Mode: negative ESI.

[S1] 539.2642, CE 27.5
tall, > 33 %: [539.2644 [C31H39O8- precursor]]
medium, 8–33 %: [99.0452 [C5H7O2-]]
short, ≤ 8 %: [83.0503 [C5H7O-] / 97.0295 [C5H5O2-] / 97.0659 [C6H9O-] / 145.0658 [C10H9O-] / 199.1126 [C14H15O-] / 225.0919 [C15H13O2-] / 227.1075 [C15H15O2-] / 295.1545 / 413.2331 / 439.2119 / 457.2228 / 521.2540]
ID: Ion formula probably C31H39O8-. Confidence 0.63.

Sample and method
Organism listed for the study: Melia azedarach
Mass spectrometer: Q Exactive
Project: Reference metabolome of Melia azedarach, several tissues, redundant spectra removed
